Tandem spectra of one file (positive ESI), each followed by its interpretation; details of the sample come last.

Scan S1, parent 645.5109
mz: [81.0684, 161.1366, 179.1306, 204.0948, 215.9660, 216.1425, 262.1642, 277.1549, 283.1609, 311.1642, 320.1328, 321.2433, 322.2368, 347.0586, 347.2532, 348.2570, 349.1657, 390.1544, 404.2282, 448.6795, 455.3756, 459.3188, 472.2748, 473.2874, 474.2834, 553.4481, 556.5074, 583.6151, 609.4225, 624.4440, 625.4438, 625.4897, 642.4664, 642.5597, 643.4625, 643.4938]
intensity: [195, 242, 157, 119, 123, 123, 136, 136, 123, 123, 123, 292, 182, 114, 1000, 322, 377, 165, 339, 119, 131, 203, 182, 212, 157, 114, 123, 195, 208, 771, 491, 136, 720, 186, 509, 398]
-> Ion formula probably C40H69O6+. A better scan would help confirm this. Much of the strong signal is not assigned to this ion. It comes off at 12.0 min.

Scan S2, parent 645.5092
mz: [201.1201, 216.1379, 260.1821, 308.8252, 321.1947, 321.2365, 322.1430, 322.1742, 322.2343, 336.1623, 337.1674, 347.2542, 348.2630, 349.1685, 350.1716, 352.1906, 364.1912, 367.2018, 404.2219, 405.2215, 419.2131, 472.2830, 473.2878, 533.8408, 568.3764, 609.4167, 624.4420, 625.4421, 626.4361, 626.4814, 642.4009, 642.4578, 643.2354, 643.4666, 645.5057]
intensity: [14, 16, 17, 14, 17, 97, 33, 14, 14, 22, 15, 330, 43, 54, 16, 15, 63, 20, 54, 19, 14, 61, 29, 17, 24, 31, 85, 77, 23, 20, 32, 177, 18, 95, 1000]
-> Ion formula probably C38H70NaO6+. A better scan would help confirm this. It comes off at 12.0 min.

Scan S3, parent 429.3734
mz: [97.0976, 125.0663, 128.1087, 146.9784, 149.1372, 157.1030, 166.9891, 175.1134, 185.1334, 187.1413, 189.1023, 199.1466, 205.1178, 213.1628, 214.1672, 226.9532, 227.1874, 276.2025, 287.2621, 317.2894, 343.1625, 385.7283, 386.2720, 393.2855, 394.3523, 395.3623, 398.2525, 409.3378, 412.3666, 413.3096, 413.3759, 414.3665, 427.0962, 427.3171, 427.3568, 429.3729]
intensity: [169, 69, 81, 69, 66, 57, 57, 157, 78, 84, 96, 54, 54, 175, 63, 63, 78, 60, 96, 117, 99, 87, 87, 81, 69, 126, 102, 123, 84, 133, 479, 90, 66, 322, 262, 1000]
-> Ion formula probably C29H49O2+. It comes off at 12.0 min.

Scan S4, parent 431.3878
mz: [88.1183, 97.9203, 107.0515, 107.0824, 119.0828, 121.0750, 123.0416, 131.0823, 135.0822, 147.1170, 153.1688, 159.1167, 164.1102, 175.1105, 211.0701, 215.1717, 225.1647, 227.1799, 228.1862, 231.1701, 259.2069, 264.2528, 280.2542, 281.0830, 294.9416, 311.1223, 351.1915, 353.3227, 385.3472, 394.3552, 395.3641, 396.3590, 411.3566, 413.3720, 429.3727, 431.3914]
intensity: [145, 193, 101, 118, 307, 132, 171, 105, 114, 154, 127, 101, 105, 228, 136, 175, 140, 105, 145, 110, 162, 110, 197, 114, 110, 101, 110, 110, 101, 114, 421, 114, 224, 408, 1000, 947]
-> Mass differences fit C2H6O to 385.3472. Small ions: 159.1167 C12H15+, 147.1170 C11H15+. It comes off at 12.0 min.

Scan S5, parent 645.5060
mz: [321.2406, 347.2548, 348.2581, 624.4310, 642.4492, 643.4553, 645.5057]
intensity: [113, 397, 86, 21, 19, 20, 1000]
annotation: ["C18H34NaO3+", "C20H36NaO3+", null, null, null, null, "C38H70NaO6+ precursor"]
-> Ion formula probably C38H70NaO6+. It comes off at 12.0 min.
Candidates for C38H70O6 [M+Na]+, with the chance of each: CCCCCCCCC1OC1CCCCCCCC(=O)OCCOC(=O)CCCCCCCC1OC1CCCCCCCC 0.16 | CCCCCCC(O)CC=CCCCCCCCC(=O)OCCOC(=O)CCCCCCCC=CCC(O)CCCCCC 0.14 | none of these 0.70

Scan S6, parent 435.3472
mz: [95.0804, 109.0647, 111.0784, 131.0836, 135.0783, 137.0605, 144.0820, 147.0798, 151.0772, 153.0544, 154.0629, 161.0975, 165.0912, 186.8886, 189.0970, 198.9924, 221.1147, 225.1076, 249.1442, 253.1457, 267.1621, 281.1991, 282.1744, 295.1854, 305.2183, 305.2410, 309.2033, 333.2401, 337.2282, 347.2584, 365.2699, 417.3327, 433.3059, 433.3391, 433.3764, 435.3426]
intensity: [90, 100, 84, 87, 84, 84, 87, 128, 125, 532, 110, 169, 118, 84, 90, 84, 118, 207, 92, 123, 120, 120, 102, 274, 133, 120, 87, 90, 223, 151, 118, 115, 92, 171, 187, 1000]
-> Small ions: 153.0544 C8H9O3+, 109.0647 C7H9O+. It comes off at 12.0 min.

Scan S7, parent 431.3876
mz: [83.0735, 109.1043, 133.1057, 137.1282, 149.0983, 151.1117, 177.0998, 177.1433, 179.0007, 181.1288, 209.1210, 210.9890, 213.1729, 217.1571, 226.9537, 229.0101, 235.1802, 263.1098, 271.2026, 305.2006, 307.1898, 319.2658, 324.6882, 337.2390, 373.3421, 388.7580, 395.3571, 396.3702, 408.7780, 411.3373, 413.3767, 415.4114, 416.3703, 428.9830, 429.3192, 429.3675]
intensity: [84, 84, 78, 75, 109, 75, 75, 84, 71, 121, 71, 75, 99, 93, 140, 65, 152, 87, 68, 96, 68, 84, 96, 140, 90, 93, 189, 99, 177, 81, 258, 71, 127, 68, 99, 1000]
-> Ion formula probably C29H51O2+. Much of the strong signal is not assigned to this ion. It comes off at 12.0 min.

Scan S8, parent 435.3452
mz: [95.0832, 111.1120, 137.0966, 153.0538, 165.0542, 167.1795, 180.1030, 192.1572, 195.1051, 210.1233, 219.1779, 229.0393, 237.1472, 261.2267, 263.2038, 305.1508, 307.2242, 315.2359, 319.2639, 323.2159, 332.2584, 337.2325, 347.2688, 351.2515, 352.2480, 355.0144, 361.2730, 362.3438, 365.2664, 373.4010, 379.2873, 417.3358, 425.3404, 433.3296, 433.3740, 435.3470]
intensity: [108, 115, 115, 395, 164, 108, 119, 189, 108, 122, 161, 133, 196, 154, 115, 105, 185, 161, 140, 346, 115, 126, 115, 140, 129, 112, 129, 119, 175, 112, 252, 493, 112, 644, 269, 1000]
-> Ion formula probably C27H47O4+. A better scan would help confirm this. It comes off at 12.0 min.

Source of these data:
Organism: Mus musculus
Mass spectrometer: maXis
Sample: antibiotics: none; treatment: normal chow diet; method: reverse phase C18, ESI positive, maXis Impact HD; time: 2-3 months; extract: ethanol-water (9:1); strain: FVB; material: feces
Dataset: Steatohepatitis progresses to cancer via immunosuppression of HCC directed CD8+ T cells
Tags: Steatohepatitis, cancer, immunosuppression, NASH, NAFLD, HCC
